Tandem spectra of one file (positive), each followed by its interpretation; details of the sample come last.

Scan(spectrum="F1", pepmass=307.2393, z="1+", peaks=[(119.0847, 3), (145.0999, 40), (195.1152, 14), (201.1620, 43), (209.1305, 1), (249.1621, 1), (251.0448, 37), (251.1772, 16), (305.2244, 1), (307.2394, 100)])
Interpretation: Losses from the precursor: C4H8 to 251.1772. Small ions: 145.0999 C11H13+, 119.0847 C9H11+. RT 20.6 min.

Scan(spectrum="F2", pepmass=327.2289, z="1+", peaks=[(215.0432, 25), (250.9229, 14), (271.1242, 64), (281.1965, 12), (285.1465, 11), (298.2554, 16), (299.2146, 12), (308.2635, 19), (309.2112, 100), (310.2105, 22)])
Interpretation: Composition C22H31O2+; not identified further. This scan alone may not settle the call. Some main peaks are unassigned, so the spectrum may be mixed. RT 21.4 min.

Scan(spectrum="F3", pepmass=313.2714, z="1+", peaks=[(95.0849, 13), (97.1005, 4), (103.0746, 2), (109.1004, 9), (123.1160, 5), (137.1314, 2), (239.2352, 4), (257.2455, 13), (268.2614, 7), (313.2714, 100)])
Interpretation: Likely the lipid MG 16:0 (C19H38O4, [M+H-H2O]+). RT 21.8 min.
Peak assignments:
- 313.2714 = precursor
- 257.2455 = C16H33O2+
- 239.2352 = C16H31O+
- 137.1314 = C10H17+
- 123.1160 = C9H15+
- 109.1004 = C8H13+
- 103.0746 = C5H11O2+
- 97.1005 = C7H13+
- 95.0849 = C7H11+

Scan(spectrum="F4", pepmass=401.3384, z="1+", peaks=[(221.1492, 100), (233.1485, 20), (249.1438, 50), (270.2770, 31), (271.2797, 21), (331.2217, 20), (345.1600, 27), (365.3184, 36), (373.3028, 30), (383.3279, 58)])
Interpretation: Composition C27H45O2+; not identified further. RT 21.3 min.

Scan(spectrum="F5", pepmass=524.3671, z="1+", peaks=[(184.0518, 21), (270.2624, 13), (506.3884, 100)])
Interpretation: Ion formula probably C26H55NO7P+. Some main peaks are unassigned, so the spectrum may be mixed. RT 21.3 min.

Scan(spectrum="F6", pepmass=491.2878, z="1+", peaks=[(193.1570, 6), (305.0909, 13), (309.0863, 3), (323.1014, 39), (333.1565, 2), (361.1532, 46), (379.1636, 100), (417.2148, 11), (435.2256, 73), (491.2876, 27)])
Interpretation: Ion C28H44O5P+, likely [M+H]+ of C28H43O5P; structure open. RT 20.3 min.
Peak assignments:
- 491.2876 = precursor
- 435.2256 = C24H36O5P+
- 417.2148 = C24H34O4P+
- 379.1636 = C20H28O5P+
- 361.1532 = C20H26O4P+
- 323.1014 = C16H20O5P+
- 305.0909 = C16H18O4P+
- 193.1570 = C13H21O+

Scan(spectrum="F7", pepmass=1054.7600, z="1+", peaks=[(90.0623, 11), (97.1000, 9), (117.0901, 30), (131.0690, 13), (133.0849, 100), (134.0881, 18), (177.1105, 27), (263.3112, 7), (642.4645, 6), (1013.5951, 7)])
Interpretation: Small ions: 133.0849 C6H13O3+, 117.0901 C6H13O2+, 97.1000 C7H13+. Commonly read as 133.0849 (polyethylene glycol unit), though other structures fit. RT 20.9 min.

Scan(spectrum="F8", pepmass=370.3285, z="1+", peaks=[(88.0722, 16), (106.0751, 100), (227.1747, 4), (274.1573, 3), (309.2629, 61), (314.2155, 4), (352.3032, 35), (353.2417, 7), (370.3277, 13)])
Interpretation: Composition C22H44NO3+; not identified further. This scan alone may not settle the call. Some main peaks are unassigned, so the spectrum may be mixed. RT 20.8 min.

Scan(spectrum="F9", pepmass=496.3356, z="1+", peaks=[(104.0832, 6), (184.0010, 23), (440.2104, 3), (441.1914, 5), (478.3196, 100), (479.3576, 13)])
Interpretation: Composition C24H51NO7P+; not identified further. This scan alone may not settle the call. RT 22.1 min.

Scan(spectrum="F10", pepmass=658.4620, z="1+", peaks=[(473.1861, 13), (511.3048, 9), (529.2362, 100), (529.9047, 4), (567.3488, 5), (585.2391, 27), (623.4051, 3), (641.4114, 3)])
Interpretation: Composition C39H64NO7+; not identified further. This scan alone may not settle the call. Some main peaks are unassigned, so the spectrum may be mixed. RT 21.8 min.

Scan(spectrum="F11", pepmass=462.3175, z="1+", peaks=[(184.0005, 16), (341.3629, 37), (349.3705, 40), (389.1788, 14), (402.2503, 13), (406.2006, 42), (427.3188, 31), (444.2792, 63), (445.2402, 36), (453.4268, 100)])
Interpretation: Ion formula probably C27H44NO5+. Some main peaks are unassigned, so the spectrum may be mixed. RT 21.5 min.

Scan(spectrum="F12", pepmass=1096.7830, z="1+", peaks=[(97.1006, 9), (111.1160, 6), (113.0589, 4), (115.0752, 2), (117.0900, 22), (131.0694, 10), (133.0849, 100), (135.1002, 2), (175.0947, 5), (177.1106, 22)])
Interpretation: Ion C54H114NO20+, likely [M+NH4]+ of C54H110O20; structure open. RT 20.6 min.
Peak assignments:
- 177.1106 = C8H17O4+
- 175.0947 = C8H15O4+
- 133.0849 = C6H13O3+
- 131.0694 = C6H11O3+
- 117.0900 = C6H13O2+
- 113.0589 = C6H9O2+
- 111.1160 = C8H15+
- 97.1006 = C7H13+
Candidates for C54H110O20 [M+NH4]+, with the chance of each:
- 0.45 CCCCCCCCCCCCCCCCOCCOCCOCCOCCOCCOCCOCCOCCOCCOCCOCCOCCOCCOCCOCCOCCOCCOCCOCCO
- 0.55 other

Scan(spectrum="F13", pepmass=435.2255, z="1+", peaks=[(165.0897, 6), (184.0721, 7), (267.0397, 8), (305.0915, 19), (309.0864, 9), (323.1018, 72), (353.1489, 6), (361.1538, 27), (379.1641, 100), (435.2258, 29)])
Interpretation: Losses from the precursor: C4H8 to 379.1641. Candidate ion formulas, none certain: C24H36O5P+ (score 0.44, explains 97%). RT 20.2 min.

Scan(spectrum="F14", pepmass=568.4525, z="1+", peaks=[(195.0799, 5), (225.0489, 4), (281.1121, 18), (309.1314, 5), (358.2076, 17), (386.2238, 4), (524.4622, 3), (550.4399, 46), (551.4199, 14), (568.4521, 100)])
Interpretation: Ion formula probably C33H62NO6+. RT 21.9 min.

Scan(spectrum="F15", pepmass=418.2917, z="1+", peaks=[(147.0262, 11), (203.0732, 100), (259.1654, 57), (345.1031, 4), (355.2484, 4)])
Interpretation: Composition C25H40NO4+; not identified further. This scan alone may not settle the call. RT 20.9 min.

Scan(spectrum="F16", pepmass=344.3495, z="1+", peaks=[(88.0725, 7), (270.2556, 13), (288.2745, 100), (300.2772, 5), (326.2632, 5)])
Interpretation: Composition C21H46NO2+; not identified further. This scan alone may not settle the call. Some main peaks are unassigned, so the spectrum may be mixed. RT 21.9 min.

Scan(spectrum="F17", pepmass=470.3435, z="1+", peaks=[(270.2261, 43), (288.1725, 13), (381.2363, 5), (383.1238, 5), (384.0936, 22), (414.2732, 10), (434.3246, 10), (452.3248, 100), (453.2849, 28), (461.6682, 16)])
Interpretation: Ion formula probably C26H48NO6+. This scan alone may not settle the call. Some main peaks are unassigned, so the spectrum may be mixed. RT 20.7 min.

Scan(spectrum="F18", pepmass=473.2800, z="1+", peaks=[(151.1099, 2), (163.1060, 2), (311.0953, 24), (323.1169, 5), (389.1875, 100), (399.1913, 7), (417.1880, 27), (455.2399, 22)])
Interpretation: Candidate ion formulas, none certain: C35H37O+ (score 0.09, explains 31%). RT 21.2 min.

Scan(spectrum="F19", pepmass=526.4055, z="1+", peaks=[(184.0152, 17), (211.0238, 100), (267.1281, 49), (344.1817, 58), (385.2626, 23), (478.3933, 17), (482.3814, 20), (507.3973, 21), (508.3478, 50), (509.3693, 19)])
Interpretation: Ion formula probably C30H56NO6+. This scan alone may not settle the call. RT 20.6 min.

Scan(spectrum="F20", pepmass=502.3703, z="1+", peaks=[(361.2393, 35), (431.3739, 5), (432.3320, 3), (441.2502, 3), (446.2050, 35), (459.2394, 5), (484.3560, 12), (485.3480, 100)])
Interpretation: Ion formula probably C27H52NO7+. This scan alone may not settle the call. RT 20.7 min.

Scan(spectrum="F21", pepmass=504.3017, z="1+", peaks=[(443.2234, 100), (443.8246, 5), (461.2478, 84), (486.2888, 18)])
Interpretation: Ion formula probably C23H48NNaO7P+. This scan alone may not settle the call. RT 22.0 min.

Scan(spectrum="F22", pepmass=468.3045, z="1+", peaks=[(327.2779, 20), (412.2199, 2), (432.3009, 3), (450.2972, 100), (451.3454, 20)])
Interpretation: Composition C22H47NO7P+; not identified further. This scan alone may not settle the call. RT 20.3 min.

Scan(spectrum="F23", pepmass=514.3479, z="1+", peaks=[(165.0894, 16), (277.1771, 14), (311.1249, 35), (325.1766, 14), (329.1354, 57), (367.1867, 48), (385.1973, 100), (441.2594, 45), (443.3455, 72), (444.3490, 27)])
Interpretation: Ion C31H48NO5+, likely [M+NH4]+ of C31H44O5; structure open. RT 20.4 min.
Peak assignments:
- 441.2594 = C27H37O5+
- 385.1973 = C23H29O5+
- 329.1354 = C19H21O5+
- 325.1766 = C21H25O3+
- 277.1771 = C17H25O3+
- 165.0894 = C10H13O2+

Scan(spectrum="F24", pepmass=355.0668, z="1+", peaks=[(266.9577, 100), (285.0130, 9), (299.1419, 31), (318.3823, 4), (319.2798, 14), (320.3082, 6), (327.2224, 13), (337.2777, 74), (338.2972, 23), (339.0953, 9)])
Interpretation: Reads as siloxane background ion. This scan alone may not settle the call. RT 20.7 min.

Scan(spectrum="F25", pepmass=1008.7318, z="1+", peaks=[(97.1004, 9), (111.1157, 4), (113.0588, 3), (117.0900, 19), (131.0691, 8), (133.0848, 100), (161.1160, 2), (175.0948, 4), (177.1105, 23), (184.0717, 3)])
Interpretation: Tentatively CCCCCCCCCCCCCCCCOCCOCCOCCOCCOCCOCCOCCOCCOCCOCCOCCOCCOCCOCCOCCOCCOCCO or a related isomer (C50H102O18, [M+NH4]+). RT 21.0 min.
Peak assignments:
- 177.1105 = C8H17O4+
- 175.0948 = C8H15O4+
- 133.0848 = C6H13O3+
- 131.0691 = C6H11O3+
- 117.0900 = C6H13O2+
- 111.1157 = C8H15+
- 97.1004 = C7H13+
Candidates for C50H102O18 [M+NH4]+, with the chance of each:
- 0.52 CCCCCCCCCCCCCCCCOCCOCCOCCOCCOCCOCCOCCOCCOCCOCCOCCOCCOCCOCCOCCOCCOCCO
- 0.48 other

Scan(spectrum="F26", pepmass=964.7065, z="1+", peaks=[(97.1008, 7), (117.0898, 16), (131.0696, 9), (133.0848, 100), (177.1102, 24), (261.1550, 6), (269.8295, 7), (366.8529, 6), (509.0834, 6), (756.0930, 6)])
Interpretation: Ion C48H102NO17+, likely [M+NH4]+ of C48H98O17; structure open. RT 21.2 min.
Peak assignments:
- 177.1102 = C8H17O4+
- 133.0848 = C6H13O3+
- 131.0696 = C6H11O3+
- 117.0898 = C6H13O2+
- 97.1008 = C7H13+
Candidates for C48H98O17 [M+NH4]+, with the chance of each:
- 0.47 CCCCCCCCCCCCCCCCOCCOCCOCCOCCOCCOCCOCCOCCOCCOCCOCCOCCOCCOCCOCCOCCO
- 0.53 other

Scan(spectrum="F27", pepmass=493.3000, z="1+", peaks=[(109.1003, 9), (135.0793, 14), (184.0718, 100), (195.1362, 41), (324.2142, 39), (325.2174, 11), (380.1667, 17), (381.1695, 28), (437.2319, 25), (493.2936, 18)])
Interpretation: Small ions: 135.0793 C9H11O+, 109.1003 C8H13+. Candidate ion formulas, none certain: C23H46N2O7P+ (score 0.37, explains 63%); C28H42N2NaO4+ (score 0.10, explains 63%). RT 20.3 min.

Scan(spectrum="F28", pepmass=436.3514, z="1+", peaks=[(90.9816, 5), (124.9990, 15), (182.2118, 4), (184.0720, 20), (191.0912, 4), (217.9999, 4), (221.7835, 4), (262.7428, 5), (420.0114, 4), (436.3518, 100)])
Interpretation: Ion formula probably C23H51NO4P+. RT 22.0 min.
Peak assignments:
- 436.3518 = precursor
- 184.0720 = C5H15NO4P+
- 124.9990 = C2H6O4P+
Candidates, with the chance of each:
- 0.29 2-[hydroxy(octadecoxy)phosphoryl]oxyethyl-trimethylazanium, CCCCCCCCCCCCCCCCCCOP(=O)([O-])OCC[N+](C)(C)C as [M+H]+
- 0.05 CCCCCCCCCCCOP(=O)([O-])OCC[N+](C)(C)CCCCCCCC as [M+H]+
- 0.04 CCCCCCCCCCCCCCC(CCC)OP(=O)(O)OCC[N+](C)(C)C as [M]+
- 0.04 CCCCCCCCCCCCCCCCC(C)OP(=O)(O)OCC[N+](C)(C)C as [M]+
- 0.03 trimethyl-(2-phosphonooxy-3-propylheptadecyl)azanium, CCCCCCCCCCCCCCC(CCC)C(C[N+](C)(C)C)OP(=O)(O)O as [M]+
- 0.55 other

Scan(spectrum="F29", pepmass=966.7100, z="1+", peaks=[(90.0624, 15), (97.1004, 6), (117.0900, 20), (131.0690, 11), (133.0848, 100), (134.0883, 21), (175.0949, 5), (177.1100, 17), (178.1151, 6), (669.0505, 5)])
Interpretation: Ion formula probably C48H102NO17+. What was isolated is the M+2 isotope of that ion. RT 21.3 min.

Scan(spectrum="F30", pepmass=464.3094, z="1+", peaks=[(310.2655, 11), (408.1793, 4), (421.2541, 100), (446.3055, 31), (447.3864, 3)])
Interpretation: Composition C23H47NO6P+; not identified further. This scan alone may not settle the call. RT 22.0 min.

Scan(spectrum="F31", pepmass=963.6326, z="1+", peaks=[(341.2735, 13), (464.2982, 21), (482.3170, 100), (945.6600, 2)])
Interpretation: Composition C46H97N2O14P2+; not identified further. This scan alone may not settle the call. RT 22.0 min.
Peak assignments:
- 464.2982 = C26H42NO6+

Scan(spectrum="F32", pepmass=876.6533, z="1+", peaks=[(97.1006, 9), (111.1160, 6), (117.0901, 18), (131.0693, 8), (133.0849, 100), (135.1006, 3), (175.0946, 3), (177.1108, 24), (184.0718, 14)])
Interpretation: Ion C44H94NO15+, likely [M+NH4]+ of C44H90O15; structure open. Likely class: Organooxygen compounds. RT 21.6 min.
Peak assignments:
- 184.0718 = C9H12O4+•
- 177.1108 = C8H17O4+
- 133.0849 = C6H13O3+
- 131.0693 = C6H11O3+
- 117.0901 = C6H13O2+
- 111.1160 = C8H15+
- 97.1006 = C7H13+
Candidates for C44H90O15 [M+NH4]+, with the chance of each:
- 0.48 CCCCCCCCCCCCCCCCOCCOCCOCCOCCOCCOCCOCCOCCOCCOCCOCCOCCOCCOCCO
- 0.52 other

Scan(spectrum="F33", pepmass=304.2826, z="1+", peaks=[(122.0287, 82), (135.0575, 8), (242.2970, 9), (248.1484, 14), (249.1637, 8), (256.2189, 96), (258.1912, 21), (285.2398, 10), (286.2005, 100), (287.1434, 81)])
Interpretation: Composition C17H38NO3+; not identified further. This scan alone may not settle the call. Some main peaks are unassigned, so the spectrum may be mixed. RT 21.4 min.

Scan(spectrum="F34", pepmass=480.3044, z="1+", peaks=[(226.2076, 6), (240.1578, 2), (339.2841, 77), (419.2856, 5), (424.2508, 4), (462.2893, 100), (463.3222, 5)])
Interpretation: Composition C23H47NO7P+; not identified further. RT 21.1 min.

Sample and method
Sample origin: Homo sapiens
Instrument: LTQ Orbitrap Velos
Study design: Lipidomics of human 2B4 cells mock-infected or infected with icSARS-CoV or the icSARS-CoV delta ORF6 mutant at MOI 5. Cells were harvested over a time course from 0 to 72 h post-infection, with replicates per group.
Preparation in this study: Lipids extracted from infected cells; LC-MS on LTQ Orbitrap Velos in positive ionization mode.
Sample metadata: material: cells; method: lipidomics, positive ionization, LTQ Orbitrap Velos; time: 72 h post-infection; strain: 2B4; treatment: mock infection; dose: MOI 5
Dataset: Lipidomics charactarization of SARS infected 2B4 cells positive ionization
